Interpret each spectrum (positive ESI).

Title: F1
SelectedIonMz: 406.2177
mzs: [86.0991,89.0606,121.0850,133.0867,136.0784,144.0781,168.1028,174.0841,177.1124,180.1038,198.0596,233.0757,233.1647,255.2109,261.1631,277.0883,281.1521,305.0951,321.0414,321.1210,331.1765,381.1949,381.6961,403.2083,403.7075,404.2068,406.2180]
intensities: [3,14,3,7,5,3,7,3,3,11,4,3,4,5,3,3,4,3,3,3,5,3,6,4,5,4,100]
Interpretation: Fragments with one fitting formula: 133.0867 C6H13O3+, 89.0606 C4H9O2+. Elutes at 220 s.

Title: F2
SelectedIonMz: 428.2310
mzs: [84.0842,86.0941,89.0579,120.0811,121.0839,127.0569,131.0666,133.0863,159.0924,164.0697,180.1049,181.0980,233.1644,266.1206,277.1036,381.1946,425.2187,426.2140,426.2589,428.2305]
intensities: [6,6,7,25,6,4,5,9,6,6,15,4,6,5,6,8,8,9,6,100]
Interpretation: Fragments with one fitting formula: 159.0924 C10H11N2+, 120.0811 C8H10N+. Elutes at 223 s.

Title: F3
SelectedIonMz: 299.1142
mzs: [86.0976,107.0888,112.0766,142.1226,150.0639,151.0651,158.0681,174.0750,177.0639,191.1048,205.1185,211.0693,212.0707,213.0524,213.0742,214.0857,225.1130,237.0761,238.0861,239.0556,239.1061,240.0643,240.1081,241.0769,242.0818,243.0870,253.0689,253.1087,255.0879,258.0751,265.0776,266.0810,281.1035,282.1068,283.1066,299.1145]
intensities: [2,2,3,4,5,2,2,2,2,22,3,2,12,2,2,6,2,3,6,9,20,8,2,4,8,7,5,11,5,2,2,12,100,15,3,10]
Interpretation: Ion C15H15N4O3+, likely [M+H]+ of C15H14N4O3; structure open. Confidence 0.87. Elutes at 173 s.
Possible structures for C15H14N4O3 [M+H]+ (probability): O=C1Nc2c(CO)ccnc2N(C2CC2)c2ncc(O)cc21 (in silico) (11%); O=C1Nc2c(ncc(O)c2CO)N(C2CC2)c2ncccc21 (in silico) (5%); O=C1Nc2c(CO)ccnc2N(C2CC2O)c2ncccc21 (in silico) (4%); other (80%)
Assigned peaks: 299.1145 C15H15N4O3+ (precursor); 281.1035 C15H13N4O2+ (loss of H2O); 266.0810 C14H10N4O2+•; 255.0879 C13H11N4O2+ (loss of C2H4O); 253.1087 C14H13N4O+ (loss of CH2O2); 243.0870 C12H11N4O2+ (loss of C3H4O); 242.0818 C14H12NO3+ (loss of CH3N3); 239.1061 C14H13N3O+•; 212.0707 C13H10NO2+ (loss of C2H5N3O)

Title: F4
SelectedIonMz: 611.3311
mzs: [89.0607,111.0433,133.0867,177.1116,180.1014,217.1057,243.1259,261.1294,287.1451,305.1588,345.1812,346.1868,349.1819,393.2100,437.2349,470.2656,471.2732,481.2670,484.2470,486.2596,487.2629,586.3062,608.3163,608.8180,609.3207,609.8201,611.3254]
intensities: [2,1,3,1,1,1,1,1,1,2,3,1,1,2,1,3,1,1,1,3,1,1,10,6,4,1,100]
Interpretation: Fragments with one fitting formula: 133.0867 C6H13O3+, 89.0607 C4H9O2+. Elutes at 227 s.

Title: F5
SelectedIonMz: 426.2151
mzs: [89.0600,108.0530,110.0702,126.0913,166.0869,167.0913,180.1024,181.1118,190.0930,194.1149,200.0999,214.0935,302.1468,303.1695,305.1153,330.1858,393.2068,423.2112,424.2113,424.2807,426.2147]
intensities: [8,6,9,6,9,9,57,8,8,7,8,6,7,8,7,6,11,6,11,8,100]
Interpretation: Ion C22H28N5O4+, likely [M+H]+ of C22H27N5O4; structure open. This scan alone may not settle the call. Confidence 0.70. Elutes at 218 s.
Assigned peaks: 305.1153 C18H15N3O2+•; 214.0935 C7H12N5O3+; 194.1149 C6H16N3O4+; 190.0930 C5H12N5O3+; 180.1024 C10H14NO2+; 166.0869 C9H12NO2+; 126.0913 C7H12NO+

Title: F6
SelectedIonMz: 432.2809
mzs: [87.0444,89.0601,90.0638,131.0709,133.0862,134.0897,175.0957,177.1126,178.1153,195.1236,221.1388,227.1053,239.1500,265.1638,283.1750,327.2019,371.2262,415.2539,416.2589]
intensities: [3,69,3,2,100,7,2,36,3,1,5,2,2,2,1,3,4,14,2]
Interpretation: [M+NH4]+ of C18H38O10, probably Nonaethylene glycol, OCCOCCOCCOCCOCCOCCOCCOCCOCCO. Class: Organooxygen compounds. Confidence 0.88. Elutes at 177 s.
Possible structures for C18H38O10 [M+NH4]+ (probability): Nonaethylene glycol, OCCOCCOCCOCCOCCOCCOCCOCCOCCO (88%); other (12%)
Assigned peaks: 415.2539 C18H39O10+ (loss of NH3); 221.1388 C10H21O5+; 177.1126 C8H17O4+; 133.0862 C6H13O3+; 89.0601 C4H9O2+

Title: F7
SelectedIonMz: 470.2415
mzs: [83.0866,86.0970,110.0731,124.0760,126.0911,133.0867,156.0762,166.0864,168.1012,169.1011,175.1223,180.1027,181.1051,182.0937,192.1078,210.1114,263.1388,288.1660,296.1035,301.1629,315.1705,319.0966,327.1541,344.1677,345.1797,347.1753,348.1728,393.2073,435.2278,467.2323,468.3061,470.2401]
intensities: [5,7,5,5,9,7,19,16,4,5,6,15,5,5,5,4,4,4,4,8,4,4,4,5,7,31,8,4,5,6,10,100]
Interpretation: Fragments with one fitting formula: 169.1011 C13H13+, 133.0867 C6H13O3+, 86.0970 C5H12N+, 83.0866 C6H11+. Elutes at 225 s.

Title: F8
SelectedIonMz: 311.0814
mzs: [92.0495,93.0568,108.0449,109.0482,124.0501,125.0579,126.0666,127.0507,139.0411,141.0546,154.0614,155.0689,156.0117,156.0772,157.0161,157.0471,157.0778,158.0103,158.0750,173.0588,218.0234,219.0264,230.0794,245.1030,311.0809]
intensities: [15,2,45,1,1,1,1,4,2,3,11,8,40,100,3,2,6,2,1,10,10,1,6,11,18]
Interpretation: [M+H]+ of C12H14N4O4S, probably Sulfadimethoxine, COc1cc(NS(=O)(=O)c2ccc(N)cc2)nc(OC)n1. Class: Benzene and substituted derivatives. Confidence 0.79. Elutes at 230 s.
Possible structures for C12H14N4O4S [M+H]+ (probability): Sulfadimethoxine, COc1cc(NS(=O)(=O)c2ccc(N)cc2)nc(OC)n1 (79%); sulphamoprine, COc1cc(OC)nc(NS(=O)(=O)c2ccc(N)cc2)n1 (9%); Sulfadoxine, COc1ncnc(NS(=O)(=O)c2ccc(N)cc2)c1OC (5%); other (7%)
Assigned peaks: 311.0809 C12H15N4O4S+ (precursor); 245.1030 C12H13N4O2+ (loss of H2O2S); 218.0234 C6H8N3O4S+ (loss of C6H7N); 156.0772 C6H10N3O2+; 156.0117 C6H6NO2S+; 154.0614 C6H8N3O2+; 108.0449 C6H6NO+; 92.0495 C6H6N+

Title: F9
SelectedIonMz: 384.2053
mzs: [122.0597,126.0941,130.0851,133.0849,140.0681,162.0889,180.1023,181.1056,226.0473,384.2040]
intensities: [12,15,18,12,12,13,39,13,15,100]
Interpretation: Tentative composition C23H27N3NaO+. This scan alone may not settle the call. Elutes at 217 s.

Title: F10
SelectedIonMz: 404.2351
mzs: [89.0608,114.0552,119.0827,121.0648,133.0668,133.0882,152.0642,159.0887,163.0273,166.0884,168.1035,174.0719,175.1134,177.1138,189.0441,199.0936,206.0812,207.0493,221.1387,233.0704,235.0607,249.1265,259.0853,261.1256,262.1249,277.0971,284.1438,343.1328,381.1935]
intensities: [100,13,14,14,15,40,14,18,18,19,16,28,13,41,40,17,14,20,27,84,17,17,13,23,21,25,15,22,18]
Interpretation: Fragments with one fitting formula: 114.0552 C5H8NO2+, 89.0608 C4H9O2+. Elutes at 219 s.

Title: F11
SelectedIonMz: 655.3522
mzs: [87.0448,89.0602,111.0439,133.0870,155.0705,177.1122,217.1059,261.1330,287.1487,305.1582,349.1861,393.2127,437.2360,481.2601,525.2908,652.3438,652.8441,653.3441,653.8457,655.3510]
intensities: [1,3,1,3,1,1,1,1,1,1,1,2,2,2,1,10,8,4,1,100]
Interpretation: Fragments with one fitting formula: 133.0870 C6H13O3+, 89.0602 C4H9O2+, 87.0448 C4H7O2+. Elutes at 231 s.

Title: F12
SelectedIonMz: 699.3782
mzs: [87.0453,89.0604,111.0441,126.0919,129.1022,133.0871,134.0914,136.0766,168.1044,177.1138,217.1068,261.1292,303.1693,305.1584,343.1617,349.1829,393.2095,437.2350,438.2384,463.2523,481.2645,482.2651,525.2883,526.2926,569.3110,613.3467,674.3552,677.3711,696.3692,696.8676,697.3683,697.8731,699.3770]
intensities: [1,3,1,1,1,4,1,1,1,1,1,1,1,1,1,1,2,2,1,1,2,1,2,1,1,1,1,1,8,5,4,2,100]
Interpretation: Fragments with one fitting formula: 136.0766 C8H10NO+, 133.0871 C6H13O3+, 126.0919 C7H12NO+, 89.0604 C4H9O2+. Elutes at 233 s.

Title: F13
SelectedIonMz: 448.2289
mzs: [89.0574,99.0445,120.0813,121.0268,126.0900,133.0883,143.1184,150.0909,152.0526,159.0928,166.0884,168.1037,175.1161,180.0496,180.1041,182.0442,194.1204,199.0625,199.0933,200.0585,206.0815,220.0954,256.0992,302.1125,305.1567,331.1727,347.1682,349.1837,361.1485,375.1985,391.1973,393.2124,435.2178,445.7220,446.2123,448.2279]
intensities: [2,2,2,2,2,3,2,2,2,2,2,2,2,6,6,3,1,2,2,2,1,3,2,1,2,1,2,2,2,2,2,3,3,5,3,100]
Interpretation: Fragments with one fitting formula: 143.1184 C7H15N2O+, 120.0813 C8H10N+, 99.0445 C5H7O2+. Elutes at 221 s.

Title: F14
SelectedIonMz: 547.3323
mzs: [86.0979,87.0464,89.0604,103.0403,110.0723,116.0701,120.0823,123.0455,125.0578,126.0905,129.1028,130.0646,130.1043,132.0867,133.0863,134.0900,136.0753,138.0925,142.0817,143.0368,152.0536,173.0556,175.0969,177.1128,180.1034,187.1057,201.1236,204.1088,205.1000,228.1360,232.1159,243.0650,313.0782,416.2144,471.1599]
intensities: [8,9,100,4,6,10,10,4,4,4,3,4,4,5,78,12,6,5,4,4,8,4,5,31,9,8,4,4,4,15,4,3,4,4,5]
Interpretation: [M+H]+ of C24H50O13, probably dodecaethylene glycol, OCCOCCOCCOCCOCCOCCOCCOCCOCCOCCOCCOCCO. Class: Organooxygen compounds. Confidence 0.81. Elutes at 199 s.
Possible structures for C24H50O13 [M+H]+ (probability): dodecaethylene glycol, OCCOCCOCCOCCOCCOCCOCCOCCOCCOCCOCCOCCO (81%); OCCOCCOCCOCCOCCOCCCCOCCOCCOCCOCCOCCOO (4%); other (15%)
Assigned peaks: 177.1128 C8H17O4+; 175.0969 C8H15O4+; 133.0863 C6H13O3+; 89.0604 C4H9O2+

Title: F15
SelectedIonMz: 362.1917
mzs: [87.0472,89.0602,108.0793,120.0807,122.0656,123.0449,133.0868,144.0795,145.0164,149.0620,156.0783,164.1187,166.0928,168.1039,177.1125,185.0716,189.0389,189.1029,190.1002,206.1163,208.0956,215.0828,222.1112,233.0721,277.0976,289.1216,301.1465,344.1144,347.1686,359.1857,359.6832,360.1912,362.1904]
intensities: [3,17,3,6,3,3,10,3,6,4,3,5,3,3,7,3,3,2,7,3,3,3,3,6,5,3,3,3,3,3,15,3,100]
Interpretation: Fragments with one fitting formula: 133.0868 C6H13O3+, 123.0449 C7H7O2+, 120.0807 C8H10N+, 89.0602 C4H9O2+. Elutes at 212 s.

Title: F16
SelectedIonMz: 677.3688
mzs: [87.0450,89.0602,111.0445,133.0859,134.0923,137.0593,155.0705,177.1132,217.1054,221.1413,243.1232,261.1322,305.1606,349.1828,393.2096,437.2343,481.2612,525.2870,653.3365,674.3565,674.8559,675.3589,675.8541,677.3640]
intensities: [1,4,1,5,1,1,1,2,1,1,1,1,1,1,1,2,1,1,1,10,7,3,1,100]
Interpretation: Fragments with one fitting formula: 111.0445 C6H7O2+, 89.0602 C4H9O2+, 87.0450 C4H7O2+. Elutes at 233 s.

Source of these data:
Organism or sample type: Homo sapiens
MS platform: maXis
Preparation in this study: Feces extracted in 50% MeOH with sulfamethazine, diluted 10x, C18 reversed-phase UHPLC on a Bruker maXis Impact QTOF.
Method: C18 RP-UHPLC, Bruker maXis Impact
Clinical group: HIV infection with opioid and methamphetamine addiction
Treatment: no buffer
Material: feces
Extract: 50% methanol
Title: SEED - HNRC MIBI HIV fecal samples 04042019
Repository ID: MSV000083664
